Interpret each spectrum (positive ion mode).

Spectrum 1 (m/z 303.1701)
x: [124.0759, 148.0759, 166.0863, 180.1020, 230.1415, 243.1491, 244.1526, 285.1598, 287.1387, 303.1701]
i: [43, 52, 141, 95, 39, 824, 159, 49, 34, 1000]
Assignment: Fragment formulas: 243.1491 C15H19N2O+, 180.1020 C10H14NO2+, 166.0863 C9H12NO2+. [M+H]+ of C17H22N2O3; a weak lead is CCC1=C(C)C(=O)NC1=Cc1[nH]c(C)c(CCC(=O)O)c1C or something close to it. Class: Tetrapyrroles and derivatives. (p = 0.52). Elutes at 4.0 min.
Chance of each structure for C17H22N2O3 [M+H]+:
  CCC1=C(C)C(=O)NC1=Cc1[nH]c(C)c(CCC(=O)O)c1C 29%
  CCC1=C(CC)C(=Cc2[nH]cc(CCC(=O)O)c2C)NC1=O 5%
  CCC1=C(C)C(=O)NC1=Cc1cc(C)c(CCCC(=O)O)[nH]1 4%
  none of these 62%

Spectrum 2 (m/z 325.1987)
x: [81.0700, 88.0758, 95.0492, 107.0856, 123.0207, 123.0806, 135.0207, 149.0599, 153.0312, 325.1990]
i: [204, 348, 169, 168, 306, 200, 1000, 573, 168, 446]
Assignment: C16H30NaO5+; most likely C16H30O5 as [M+Na]+. No structure assigned. This ion alone may not settle the call. (p = 0.86). Elutes at 3.9 min.

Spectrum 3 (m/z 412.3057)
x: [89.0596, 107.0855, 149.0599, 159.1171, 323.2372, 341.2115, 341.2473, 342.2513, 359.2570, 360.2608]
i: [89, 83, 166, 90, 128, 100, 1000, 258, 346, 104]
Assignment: Assigned ions: 359.2570 C23H35O3+, 341.2473 C23H33O2+, 323.2372 C23H31O+, 149.0599 C9H9O2+. Likely Norcholic acid, CC(CC(=O)O)C1CCC2C3C(O)CC4CC(O)CCC4(C)C3CC(O)C12C or a close isomer (C23H38O5, [M+NH4]+). Class: Steroids and steroid derivatives. (p = 0.73). Elutes at 4.0 min.
Chance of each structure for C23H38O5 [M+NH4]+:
  Norcholic acid, CC(CC(=O)O)C1CCC2C3C(O)CC4CC(O)CCC4(C)C3CC(O)C12C 18%
  Noravicholic acid, CC(CC(=O)O)C1C(O)CC2C3C(O)CC4CC(O)CCC4(C)C3CCC21C 13%
  CC(CCC(=O)O)C1CCC2C1C(O)CC1C2C(O)CC2CC(O)CCC21C 8%
  CC12CCC(O)CC1CC(O)C1C2CC(O)C2(C)C(CCCC(=O)O)CCC12 6%
  CC(CCC(=O)O)C1CCC2C3C(O)CC4CC(O)CCC4C3CC(O)C12C 6%
  none of these 49%

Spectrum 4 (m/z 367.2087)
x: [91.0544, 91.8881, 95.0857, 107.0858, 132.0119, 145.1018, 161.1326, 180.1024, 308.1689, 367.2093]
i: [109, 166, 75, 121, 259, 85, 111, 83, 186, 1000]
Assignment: Tentative composition C18H32NaO6+. A better scan would help confirm this. Elutes at 4.1 min.

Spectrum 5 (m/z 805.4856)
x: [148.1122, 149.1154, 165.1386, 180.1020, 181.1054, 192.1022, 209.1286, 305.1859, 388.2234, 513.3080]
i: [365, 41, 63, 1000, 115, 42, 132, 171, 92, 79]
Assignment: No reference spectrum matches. No formula scored well. Low-mass fragments fit 165.1386 C10H17N2+, 148.1122 C10H14N+. Elutes at 3.9 min.

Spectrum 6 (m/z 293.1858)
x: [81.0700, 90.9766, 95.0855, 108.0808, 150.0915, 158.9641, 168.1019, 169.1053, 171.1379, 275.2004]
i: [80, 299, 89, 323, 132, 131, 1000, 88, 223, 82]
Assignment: The ion is C16H25N2O3+. A better scan would help confirm this. (p = 0.96). Elutes at 4.3 min.

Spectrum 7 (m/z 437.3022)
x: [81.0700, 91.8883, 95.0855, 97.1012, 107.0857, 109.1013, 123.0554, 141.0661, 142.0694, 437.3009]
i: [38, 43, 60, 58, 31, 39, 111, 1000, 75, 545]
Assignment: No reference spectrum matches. Formula candidates: C24H41N2O5+ (83% of fragment height). Low-mass fragments fit 141.0661 C6H9N2O2+, 123.0554 C6H7N2O+, 95.0855 C7H11+. Elutes at 4.0 min.

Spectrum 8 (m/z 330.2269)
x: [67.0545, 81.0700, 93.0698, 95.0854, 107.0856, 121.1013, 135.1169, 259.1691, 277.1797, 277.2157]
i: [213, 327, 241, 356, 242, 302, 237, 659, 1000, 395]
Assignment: Assigned ions: 277.1797 C17H25O3+, 259.1691 C17H23O2+. C17H32NO5+; most likely C17H28O5 as [M+NH4]+. No structure assigned. (p = 0.88). Elutes at 4.2 min.

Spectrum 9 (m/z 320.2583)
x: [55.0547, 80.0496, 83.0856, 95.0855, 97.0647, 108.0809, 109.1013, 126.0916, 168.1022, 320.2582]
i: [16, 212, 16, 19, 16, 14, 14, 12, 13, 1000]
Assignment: Fragments: 108.0809 C7H10N+, 97.0647 C6H9O+, 95.0855 C7H11+, 83.0856 C6H11+, 80.0496 C5H6N+, 55.0547 C4H7+. [M]+ of C20H34NO2; a weak lead is 15-pyridin-1-ium-1-ylpentadecanoic acid, O=C(O)CCCCCCCCCCCCCC[n+]1ccccc1 or something close to it. (p = 0.51). Elutes at 4.0 min.
Chance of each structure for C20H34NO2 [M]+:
  15-pyridin-1-ium-1-ylpentadecanoic acid, O=C(O)CCCCCCCCCCCCCC[n+]1ccccc1 51%
  none of these 49%

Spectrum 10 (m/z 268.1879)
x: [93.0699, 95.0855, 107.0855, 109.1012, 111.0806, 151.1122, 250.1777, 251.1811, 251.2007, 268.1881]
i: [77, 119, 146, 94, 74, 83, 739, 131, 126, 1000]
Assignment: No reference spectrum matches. Formula candidates: C13H27NNaO3+ (72% of fragment height). Losses from the precursor: H2O to 250.1777. Elutes at 4.2 min.

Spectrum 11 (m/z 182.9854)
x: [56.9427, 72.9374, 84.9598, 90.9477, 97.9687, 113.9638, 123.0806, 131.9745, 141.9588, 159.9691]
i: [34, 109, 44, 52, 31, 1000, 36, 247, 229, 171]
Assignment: Likely inorganic or metal-containing ion. (p = 0.80). Elutes at 4.2 min.

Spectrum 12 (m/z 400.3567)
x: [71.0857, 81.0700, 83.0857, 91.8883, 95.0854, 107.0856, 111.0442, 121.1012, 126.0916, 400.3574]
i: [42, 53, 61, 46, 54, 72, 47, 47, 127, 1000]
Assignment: Fragment formulas: 126.0916 C7H12NO+, 107.0856 C8H11+, 83.0857 C6H11+. Tentative composition C27H46NO+. (p = 0.65). Elutes at 3.9 min.
Chance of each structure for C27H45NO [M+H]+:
  CC(C)CCCC(C)C1CCC2C3CC=C4CC(=NO)CCC4(C)C3CCC12C 11%
  CC(C)CCCC(C)C1CCC2C3C(C)NC4=CC(=O)CCC4(C)C3CCC12C 10%
  CC(C)CCCC(C)C1CCC2C3CCC4CC(=NO)C=CC4(C)C3CCC12C 8%
  CC(C)CCCC(C)C1CCC2C3C(C)C=C4NC(=O)CCC4(C)C3CCC12C 6%
  CC(C)CCCC(C)C1CCC2C3CC=C4N(C)C(=O)CCC4(C)C3CCC12C 4%
  none of these 61%

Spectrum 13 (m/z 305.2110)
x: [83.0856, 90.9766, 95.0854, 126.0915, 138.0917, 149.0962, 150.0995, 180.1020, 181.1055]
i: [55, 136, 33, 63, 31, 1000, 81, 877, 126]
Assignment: The ion is C19H29O3+. A better scan would help confirm this. Much of the strong signal is not assigned to this ion. Elutes at 4.2 min.

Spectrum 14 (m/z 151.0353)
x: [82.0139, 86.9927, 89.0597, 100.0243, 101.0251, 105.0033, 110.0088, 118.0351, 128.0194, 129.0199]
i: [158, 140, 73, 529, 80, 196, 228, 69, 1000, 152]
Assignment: Likely magnesium adduct ion: MgC5H7N2O2+. (p = 0.79). Elutes at 4.3 min.

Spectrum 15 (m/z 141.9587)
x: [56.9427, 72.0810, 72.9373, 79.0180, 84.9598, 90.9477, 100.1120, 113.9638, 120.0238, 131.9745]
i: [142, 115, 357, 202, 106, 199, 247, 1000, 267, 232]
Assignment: Likely iron adduct ion: FeC3H4NO2+. (p = 0.97). Elutes at 4.0 min.

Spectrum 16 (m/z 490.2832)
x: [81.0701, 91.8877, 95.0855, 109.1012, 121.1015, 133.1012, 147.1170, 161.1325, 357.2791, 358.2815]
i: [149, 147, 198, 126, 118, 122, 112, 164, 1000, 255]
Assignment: Peaks explained: 161.1325 C12H17+, 109.1012 C8H13+, 95.0855 C7H11+, 81.0701 C6H9+. C24H44NO7S+; most likely C24H40O7S as [M+NH4]+. No structure assigned. Elutes at 4.1 min.

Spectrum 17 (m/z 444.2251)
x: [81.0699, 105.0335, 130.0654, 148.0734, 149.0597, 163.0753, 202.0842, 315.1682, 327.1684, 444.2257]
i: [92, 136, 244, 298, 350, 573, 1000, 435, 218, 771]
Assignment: Tentative composition C21H34NO9+. A better scan would help confirm this. (p = 0.67). Elutes at 4.2 min.

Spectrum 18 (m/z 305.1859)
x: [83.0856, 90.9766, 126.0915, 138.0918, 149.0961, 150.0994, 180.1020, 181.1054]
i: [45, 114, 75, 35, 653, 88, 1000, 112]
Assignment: Tentative composition C17H25N2O3+. This ion alone may not settle the call. (p = 0.77). Elutes at 4.2 min.

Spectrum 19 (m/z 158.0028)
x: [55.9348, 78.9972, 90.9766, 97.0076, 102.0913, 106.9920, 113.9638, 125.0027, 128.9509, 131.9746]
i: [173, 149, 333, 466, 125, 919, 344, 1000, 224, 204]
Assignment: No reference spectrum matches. No formula scored well. Elutes at 4.0 min.

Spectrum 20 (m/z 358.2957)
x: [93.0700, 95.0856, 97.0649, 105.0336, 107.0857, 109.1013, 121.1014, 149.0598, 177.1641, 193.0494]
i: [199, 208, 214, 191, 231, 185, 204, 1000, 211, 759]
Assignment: Tentative composition C20H40NO4+. A better scan would help confirm this. (p = 0.83). Elutes at 4.4 min.

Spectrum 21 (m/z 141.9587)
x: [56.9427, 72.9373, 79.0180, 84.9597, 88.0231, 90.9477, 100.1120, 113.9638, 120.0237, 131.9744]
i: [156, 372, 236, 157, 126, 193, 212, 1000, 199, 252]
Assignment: Likely inorganic or metal-containing ion. (p = 0.80). Elutes at 4.3 min.

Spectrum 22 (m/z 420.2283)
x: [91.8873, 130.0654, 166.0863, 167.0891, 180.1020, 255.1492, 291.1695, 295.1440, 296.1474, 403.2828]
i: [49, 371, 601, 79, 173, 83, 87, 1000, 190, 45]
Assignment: Peaks explained: 295.1440 C18H19N2O2+, 166.0863 C9H12NO2+, 130.0654 C9H8N+. Tentative composition C25H30N3O3+. (p = 0.61). Elutes at 4.2 min.

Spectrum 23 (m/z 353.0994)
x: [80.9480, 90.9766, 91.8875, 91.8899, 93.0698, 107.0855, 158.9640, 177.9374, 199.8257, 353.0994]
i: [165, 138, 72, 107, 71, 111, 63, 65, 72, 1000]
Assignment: Tentative composition C18H18NaO6+. A better scan would help confirm this. Elutes at 4.3 min.

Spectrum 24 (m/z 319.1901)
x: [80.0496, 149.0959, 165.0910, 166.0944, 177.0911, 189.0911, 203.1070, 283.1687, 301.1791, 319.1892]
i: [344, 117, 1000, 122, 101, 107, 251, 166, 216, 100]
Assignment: Peaks explained: 203.1070 C13H15O2+, 165.0910 C10H13O2+. C19H27O4+; most likely C19H26O4 as [M+H]+. No structure assigned. (p = 0.83). Elutes at 4.3 min.
Chance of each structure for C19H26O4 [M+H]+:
  Cc1c(C)c2c(c(C)c1O)C=CC(C)(CCCC(C)C(=O)O)O2 (in silico) 12%
  none of these 88%

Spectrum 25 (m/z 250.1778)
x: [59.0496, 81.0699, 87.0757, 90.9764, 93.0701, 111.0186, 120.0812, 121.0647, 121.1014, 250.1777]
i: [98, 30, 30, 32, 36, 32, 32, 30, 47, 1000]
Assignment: [M+Na]+ of C13H25NO2; a weak lead is 13-aminotridec-8-enoic acid, NCCCCC=CCCCCCCC(=O)O or something close to it. Class: Fatty Acyls. This ion alone may not settle the call. (p = 0.62). Elutes at 4.0 min.

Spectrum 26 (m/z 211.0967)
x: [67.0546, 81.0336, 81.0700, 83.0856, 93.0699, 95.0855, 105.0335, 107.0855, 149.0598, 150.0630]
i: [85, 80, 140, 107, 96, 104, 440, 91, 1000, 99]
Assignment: Fragments: 149.0598 C9H9O2+, 105.0335 C7H5O+, 95.0855 C7H11+, 93.0699 C7H9+, 83.0856 C6H11+, 81.0700 C6H9+. [M+H]+ of C11H14O4, probably 2-(2-Hydroxyethoxy)ethyl benzoate, O=C(OCCOCCO)c1ccccc1. Class: Benzene and substituted derivatives. (p = 0.74). Elutes at 4.1 min.
Chance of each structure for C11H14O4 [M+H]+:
  2-(2-Hydroxyethoxy)ethyl benzoate, O=C(OCCOCCO)c1ccccc1 74%
  none of these 26%

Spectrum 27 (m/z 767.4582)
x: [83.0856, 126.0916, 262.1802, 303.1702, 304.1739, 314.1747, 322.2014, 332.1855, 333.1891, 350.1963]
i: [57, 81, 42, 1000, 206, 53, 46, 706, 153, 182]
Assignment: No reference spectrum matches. No formula scored well. Low-mass fragments fit 126.0916 C7H12NO+, 83.0856 C6H11+. Elutes at 4.2 min.

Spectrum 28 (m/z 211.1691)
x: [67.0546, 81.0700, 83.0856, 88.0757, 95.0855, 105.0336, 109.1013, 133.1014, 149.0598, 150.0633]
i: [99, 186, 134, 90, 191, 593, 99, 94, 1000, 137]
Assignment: C13H23O2+; most likely C13H22O2 as [M+H]+. No structure assigned. Much of the strong signal is not assigned to this ion. Elutes at 4.2 min.

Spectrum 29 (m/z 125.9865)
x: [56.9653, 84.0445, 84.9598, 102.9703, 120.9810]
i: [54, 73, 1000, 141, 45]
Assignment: Likely calcium adduct ion: CaC3H4NO2+. (p = 0.65). Elutes at 4.0 min.

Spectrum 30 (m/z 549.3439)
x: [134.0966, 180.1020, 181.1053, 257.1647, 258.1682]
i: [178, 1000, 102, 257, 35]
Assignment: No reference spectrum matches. Formula candidates: C32H45N4O4+ (98% of fragment height). Low-mass fragments fit 134.0966 C9H12N+. Elutes at 4.3 min.

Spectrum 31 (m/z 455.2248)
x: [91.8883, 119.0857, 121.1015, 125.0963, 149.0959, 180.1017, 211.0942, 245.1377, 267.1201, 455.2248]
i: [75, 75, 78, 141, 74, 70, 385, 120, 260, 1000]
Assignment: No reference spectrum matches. No formula scored well. Low-mass fragments fit 125.0963 C8H13O+, 121.1015 C9H13+, 119.0857 C9H11+. Elutes at 4.0 min.

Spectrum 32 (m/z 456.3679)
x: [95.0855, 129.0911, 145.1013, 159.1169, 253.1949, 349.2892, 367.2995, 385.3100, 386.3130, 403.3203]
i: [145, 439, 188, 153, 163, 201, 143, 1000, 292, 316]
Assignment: Assigned ions: 403.3203 C26H43O3+, 385.3100 C26H41O2+, 129.0911 C7H13O2+. [M+NH4]+ of C26H46O5; a weak lead is CC(O)C(O)CCC(C)C1CCC2C3C(O)CC4CC(O)CCC4(C)C3CC(O)C12C or something close to it. Class: Steroids and steroid derivatives. (p = 0.52). Elutes at 4.2 min.
Chance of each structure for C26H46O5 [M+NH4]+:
  CC(O)C(O)CCC(C)C1CCC2C3C(O)CC4CC(O)CCC4(C)C3CC(O)C12C 22%
  CC(CCC(O)CCO)C1CCC2C3C(O)CC4CC(O)CCC4(C)C3CC(O)C12C 13%
  none of these 65%

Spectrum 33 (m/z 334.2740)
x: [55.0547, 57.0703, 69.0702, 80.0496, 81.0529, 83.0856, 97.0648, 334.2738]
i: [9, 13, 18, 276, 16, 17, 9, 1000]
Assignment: Fragments: 83.0856 C6H11+, 80.0496 C5H6N+, 69.0702 C5H9+, 57.0703 C4H9+. Likely 16-pyridin-1-ium-1-ylhexadecanoic acid, O=C(O)CCCCCCCCCCCCCCC[n+]1ccccc1 or a close isomer (C21H36NO2, [M]+). (p = 0.73). Elutes at 4.2 min.
Chance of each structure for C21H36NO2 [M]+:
  16-pyridin-1-ium-1-ylhexadecanoic acid, O=C(O)CCCCCCCCCCCCCCC[n+]1ccccc1 73%
  none of these 27%

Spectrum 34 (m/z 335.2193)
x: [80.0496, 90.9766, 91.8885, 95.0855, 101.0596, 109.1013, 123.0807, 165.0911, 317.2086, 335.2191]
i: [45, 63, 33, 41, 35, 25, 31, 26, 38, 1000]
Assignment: Tentative composition C18H32NaO4+. A better scan would help confirm this. (p = 0.75). Elutes at 4.3 min.
Chance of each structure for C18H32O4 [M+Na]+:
  CCCCCC1OC1CC1OC1CCCCCCCC(=O)O 12%
  none of these 88%

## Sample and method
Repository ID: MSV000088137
